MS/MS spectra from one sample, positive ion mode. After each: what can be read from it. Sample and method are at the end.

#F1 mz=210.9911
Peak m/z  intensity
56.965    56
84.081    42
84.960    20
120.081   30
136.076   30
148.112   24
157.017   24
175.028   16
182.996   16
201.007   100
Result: Reads as calcium adduct ion (CaC7H7O5+). Estimated probability 0.61. Retention 1.5 min.

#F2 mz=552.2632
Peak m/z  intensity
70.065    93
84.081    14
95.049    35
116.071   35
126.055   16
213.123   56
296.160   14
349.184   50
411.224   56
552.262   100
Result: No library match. No confident formula. Losses from the precursor: C8H13NO5 to 349.184. Fragments with one fitting formula: 126.055 C6H8NO2+, 116.071 C5H10NO2+, 95.049 C6H7O+, 84.081 C5H10N+, 70.065 C4H8N+. Retention 1.6 min.

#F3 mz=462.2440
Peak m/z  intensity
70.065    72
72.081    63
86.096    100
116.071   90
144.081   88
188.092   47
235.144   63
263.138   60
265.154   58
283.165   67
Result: Ion C20H36N3O9+, likely [M+H]+ of C20H35N3O9; structure open. This scan alone may not settle the call. Estimated probability 0.75. Retention 1.5 min.
Assigned peaks: 70.065 = C4H8N+; 72.081 = C4H10N+; 86.096 = C5H12N+; 116.071 = C5H10NO2+; 144.081 = C10H10N+; 188.092 = C8H14NO4+; 235.144 = C13H19N2O2+; 265.154 = C14H21N2O3+; 283.165 = C14H23N2O4+

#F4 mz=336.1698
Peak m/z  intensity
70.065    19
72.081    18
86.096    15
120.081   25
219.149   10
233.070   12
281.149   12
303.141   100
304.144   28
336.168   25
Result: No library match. No confident formula. Fragments with one fitting formula: 120.081 C8H10N+, 86.096 C5H12N+, 72.081 C4H10N+, 70.065 C4H8N+. Retention 1.5 min.

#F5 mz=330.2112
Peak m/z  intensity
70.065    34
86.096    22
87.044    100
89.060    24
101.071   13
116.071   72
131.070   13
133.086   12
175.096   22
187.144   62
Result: Best ion formula, uncertain: C13H32NO8+. This scan alone may not settle the call. Estimated probability 0.80. Retention 1.6 min.
Assigned peaks: 87.044 = C4H7O2+; 89.060 = C4H9O2+; 131.070 = C6H11O3+; 175.096 = C8H15O4+

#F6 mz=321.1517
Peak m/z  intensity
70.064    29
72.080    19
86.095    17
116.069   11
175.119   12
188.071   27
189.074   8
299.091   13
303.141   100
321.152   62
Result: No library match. No confident formula. Losses from the precursor: H2O to 303.141. Retention 1.6 min.

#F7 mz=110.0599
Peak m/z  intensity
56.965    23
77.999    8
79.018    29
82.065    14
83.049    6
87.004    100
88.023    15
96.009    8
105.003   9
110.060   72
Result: Composition C6H8NO+; not identified further. May be an in-source fragment. Some main peaks are unassigned, so the spectrum may be mixed. Retention 1.6 min.

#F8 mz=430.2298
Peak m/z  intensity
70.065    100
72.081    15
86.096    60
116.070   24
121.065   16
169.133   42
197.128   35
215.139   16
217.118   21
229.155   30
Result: Best ion formula, uncertain: C18H32N5O7+. This scan alone may not settle the call. Estimated probability 0.72. Retention 1.7 min.
Assigned peaks: 70.065 = C4H8N+; 72.081 = C4H10N+; 86.096 = C5H12N+; 116.070 = C5H10NO2+; 121.065 = C8H9O+; 169.133 = C9H17N2O+; 197.128 = C10H17N2O2+; 215.139 = C10H19N2O3+; 217.118 = C9H17N2O4+; 229.155 = C11H21N2O3+

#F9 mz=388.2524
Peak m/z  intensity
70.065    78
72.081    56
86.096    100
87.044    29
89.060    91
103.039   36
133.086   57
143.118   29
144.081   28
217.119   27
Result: Best ion formula, uncertain: C16H38NO9+. This scan alone may not settle the call. Estimated probability 0.73. Retention 1.7 min.
Assigned peaks: 87.044 = C4H7O2+; 89.060 = C4H9O2+; 103.039 = C4H7O3+

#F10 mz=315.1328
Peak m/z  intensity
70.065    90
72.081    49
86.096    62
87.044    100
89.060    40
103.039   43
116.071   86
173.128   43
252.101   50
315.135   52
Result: Likely metal adduct ion. Estimated probability 0.50. Retention 1.6 min.

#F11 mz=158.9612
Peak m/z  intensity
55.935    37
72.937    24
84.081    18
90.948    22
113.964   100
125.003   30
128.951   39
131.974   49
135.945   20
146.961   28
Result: Likely inorganic or metal-containing ion. Estimated probability 0.80. Retention 1.5 min.

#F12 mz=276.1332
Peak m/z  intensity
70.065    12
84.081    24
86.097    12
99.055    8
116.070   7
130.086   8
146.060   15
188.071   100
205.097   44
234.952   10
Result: [M+H]+ of C14H17N3O3; probably Alanyl-tryptophan, CC(N)C(=O)NC(Cc1c[nH]c2ccccc12)C(=O)O or a near isomer. Likely class: Carboxylic acids and derivatives. Estimated probability 0.70. Retention 1.6 min.
Assigned peaks: 70.065 = C4H8N+; 84.081 = C5H10N+; 86.097 = C5H12N+; 99.055 = C4H7N2O+; 116.070 = C5H10NO2+; 130.086 = C6H12NO2+; 146.060 = C9H8NO+; 188.071 = C11H10NO2+; 205.097 = C11H13N2O2+
Candidates for C14H17N3O3 [M+H]+, with the chance of each: Alanyl-tryptophan, CC(N)C(=O)NC(Cc1c[nH]c2ccccc12)C(=O)O (0.70); other (0.30)

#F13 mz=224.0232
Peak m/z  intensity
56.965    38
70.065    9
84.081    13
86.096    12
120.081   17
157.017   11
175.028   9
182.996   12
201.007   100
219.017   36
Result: Reads as calcium adduct ion (CaC8H10NO4+). Estimated probability 0.55. Retention 1.7 min.

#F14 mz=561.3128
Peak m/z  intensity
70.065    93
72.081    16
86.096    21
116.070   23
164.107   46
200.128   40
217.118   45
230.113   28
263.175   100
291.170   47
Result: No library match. Candidate ion formulas, none certain: C25H45N4O10+, score 0.17. Fragments with one fitting formula: 164.107 C10H14NO+, 116.070 C5H10NO2+, 86.096 C5H12N+, 72.081 C4H10N+, 70.065 C4H8N+. Retention 1.6 min.

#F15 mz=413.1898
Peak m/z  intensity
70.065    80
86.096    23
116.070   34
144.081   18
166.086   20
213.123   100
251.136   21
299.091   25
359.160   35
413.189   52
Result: Ion C17H30N2NaO8+, likely [M+Na]+ of C17H30N2O8; structure open. This ion alone may not settle the call. Estimated probability 0.76. Retention 1.6 min.
Assigned peaks: 70.065 = C4H8N+; 86.096 = C5H12N+; 116.070 = C5H10NO2+; 144.081 = C10H10N+; 166.086 = C9H12NO2+; 213.123 = C10H17N2O3+; 251.136 = C11H20N2NaO3+; 413.189 = C17H30N2NaO8+ precursor

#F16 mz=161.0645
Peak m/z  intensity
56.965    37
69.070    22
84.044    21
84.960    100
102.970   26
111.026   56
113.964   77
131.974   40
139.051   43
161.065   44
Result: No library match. No confident formula. Fragments with one fitting formula: 69.070 C5H9+. Retention 1.5 min.

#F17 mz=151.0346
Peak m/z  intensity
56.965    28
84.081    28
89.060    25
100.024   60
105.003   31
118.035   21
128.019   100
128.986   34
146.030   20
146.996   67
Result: Reads as magnesium adduct ion (MgC5H7N2O2+). This scan alone may not settle the call. Estimated probability 0.75. Retention 1.6 min.

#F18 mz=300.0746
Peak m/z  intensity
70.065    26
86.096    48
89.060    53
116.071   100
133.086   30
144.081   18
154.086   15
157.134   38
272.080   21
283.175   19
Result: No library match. Candidate ion formulas, none certain: C9H18NO8S+, score 0.33; C12H15ClN3O4+, score 0.13. Losses from the precursor: CO to 272.080. Fragments with one fitting formula: 154.086 C8H12NO2+, 144.081 C10H10N+, 116.071 C5H10NO2+, 89.060 C4H9O2+, 86.096 C5H12N+, 70.065 C4H8N+. Retention 1.7 min.

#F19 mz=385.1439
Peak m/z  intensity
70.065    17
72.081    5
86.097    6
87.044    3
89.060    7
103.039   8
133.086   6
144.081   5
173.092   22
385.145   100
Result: Best ion formula, uncertain: C17H25N2O6S+. This scan alone may not settle the call. Estimated probability 0.54. Retention 1.5 min.
Assigned peaks: 70.065 = C4H8N+; 72.081 = C4H10N+; 86.097 = C5H12N+; 87.044 = C4H7O2+; 89.060 = C4H9O2+; 103.039 = C4H7O3+; 144.081 = C10H10N+; 173.092 = C7H13N2O3+; 385.145 = C17H25N2O6S+ precursor

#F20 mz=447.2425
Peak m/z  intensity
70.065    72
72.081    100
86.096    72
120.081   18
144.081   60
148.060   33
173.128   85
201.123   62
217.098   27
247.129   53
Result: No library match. No confident formula. Fragments with one fitting formula: 173.128 C8H17N2O2+, 144.081 C10H10N+, 120.081 C8H10N+, 86.096 C5H12N+, 72.081 C4H10N+, 70.065 C4H8N+. Retention 1.4 min.

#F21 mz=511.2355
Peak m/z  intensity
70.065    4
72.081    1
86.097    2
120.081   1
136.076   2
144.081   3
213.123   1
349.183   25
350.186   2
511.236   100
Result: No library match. No confident formula. Losses from the precursor: C6H10O5 to 349.183. Fragments with one fitting formula: 144.081 C10H10N+, 136.076 C8H10NO+, 86.097 C5H12N+, 70.065 C4H8N+. Retention 1.6 min.

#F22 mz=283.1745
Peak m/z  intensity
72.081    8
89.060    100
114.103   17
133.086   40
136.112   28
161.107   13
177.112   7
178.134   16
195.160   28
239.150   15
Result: Tentatively Hexaethylene glycol, OCCOCCOCCOCCOCCOCCO (C12H26O7, [M+H]+). Estimated probability 0.58. Retention 1.5 min.
Assigned peaks: 89.060 = C4H9O2+; 177.112 = C8H17O4+; 239.150 = C10H23O6+
Candidates for C12H26O7 [M+H]+, with the chance of each: Hexaethylene glycol, OCCOCCOCCOCCOCCOCCO (0.58); CC(OCCOCCO)OC(C)OCCOCCO (0.05); other (0.37)

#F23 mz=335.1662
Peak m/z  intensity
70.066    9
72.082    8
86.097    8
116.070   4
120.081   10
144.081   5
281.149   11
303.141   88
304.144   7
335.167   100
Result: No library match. No confident formula. Losses from the precursor: CH4O to 303.141. Fragments with one fitting formula: 120.081 C8H10N+, 86.097 C5H12N+. Retention 1.6 min.

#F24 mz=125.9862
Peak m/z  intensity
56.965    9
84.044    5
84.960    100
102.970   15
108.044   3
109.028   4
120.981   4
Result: Reads as calcium adduct ion (CaC3H4NO2+). Estimated probability 0.65. Retention 1.7 min.

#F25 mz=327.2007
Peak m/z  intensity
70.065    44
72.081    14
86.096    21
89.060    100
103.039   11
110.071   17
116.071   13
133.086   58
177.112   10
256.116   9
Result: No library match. No confident formula. Fragments with one fitting formula: 116.071 C5H10NO2+, 110.071 C5H8N3+, 103.039 C4H7O3+, 89.060 C4H9O2+, 86.096 C5H12N+, 72.081 C4H10N+, 70.065 C4H8N+. Retention 1.6 min.

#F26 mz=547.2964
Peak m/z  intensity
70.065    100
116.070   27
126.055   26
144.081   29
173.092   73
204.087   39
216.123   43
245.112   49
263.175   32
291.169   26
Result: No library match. Candidate ion formulas, none certain: C24H43N4O10+, score 0.14. Fragments with one fitting formula: 173.092 C7H13N2O3+, 144.081 C10H10N+, 126.055 C6H8NO2+, 116.070 C5H10NO2+, 70.065 C4H8N+. Retention 1.5 min.

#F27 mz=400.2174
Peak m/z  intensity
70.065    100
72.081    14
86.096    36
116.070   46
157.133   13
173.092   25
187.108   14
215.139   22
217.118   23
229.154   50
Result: Best ion formula, uncertain: C17H30N5O6+. Estimated probability 0.63. Retention 1.6 min.
Assigned peaks: 70.065 = C4H8N+; 72.081 = C4H10N+; 86.096 = C5H12N+; 116.070 = C5H10NO2+; 157.133 = C8H17N2O+; 173.092 = C7H13N2O3+; 187.108 = C8H15N2O3+; 215.139 = C10H19N2O3+; 217.118 = C9H17N2O4+; 229.154 = C11H21N2O3+

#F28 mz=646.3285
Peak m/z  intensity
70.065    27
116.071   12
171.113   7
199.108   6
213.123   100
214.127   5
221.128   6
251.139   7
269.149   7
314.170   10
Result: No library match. No confident formula. Fragments with one fitting formula: 171.113 C8H15N2O2+, 116.071 C5H10NO2+, 70.065 C4H8N+. Retention 1.6 min.

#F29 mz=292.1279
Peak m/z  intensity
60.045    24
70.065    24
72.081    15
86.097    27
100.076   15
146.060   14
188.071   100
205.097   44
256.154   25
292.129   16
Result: [M+H]+ of C14H17N3O4; probably NC(CO)C(=O)NC(Cc1c[nH]c2ccccc12)C(=O)O or a near isomer. Likely class: Carboxylic acids and derivatives. Estimated probability 0.71. Retention 1.5 min.
Assigned peaks: 60.045 = C2H6NO+; 70.065 = C4H8N+; 72.081 = C4H10N+; 86.097 = C5H12N+; 100.076 = C5H10NO+; 146.060 = C9H8NO+; 188.071 = C11H10NO2+; 205.097 = C11H13N2O2+; 292.129 = C14H18N3O4+ precursor
Candidates for C14H17N3O4 [M+H]+, with the chance of each: NC(CO)C(=O)NC(Cc1c[nH]c2ccccc12)C(=O)O (0.71); other (0.29)

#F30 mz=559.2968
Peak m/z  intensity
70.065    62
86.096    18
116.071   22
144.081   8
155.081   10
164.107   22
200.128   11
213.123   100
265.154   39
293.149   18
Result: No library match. Candidate ion formulas, none certain: C25H43N4O10+, score 0.11. Fragments with one fitting formula: 144.081 C10H10N+, 116.071 C5H10NO2+, 86.096 C5H12N+, 70.065 C4H8N+. Retention 1.7 min.

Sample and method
Organism or sample type: Homo sapiens
Mass spectrometer: Q Exactive
Study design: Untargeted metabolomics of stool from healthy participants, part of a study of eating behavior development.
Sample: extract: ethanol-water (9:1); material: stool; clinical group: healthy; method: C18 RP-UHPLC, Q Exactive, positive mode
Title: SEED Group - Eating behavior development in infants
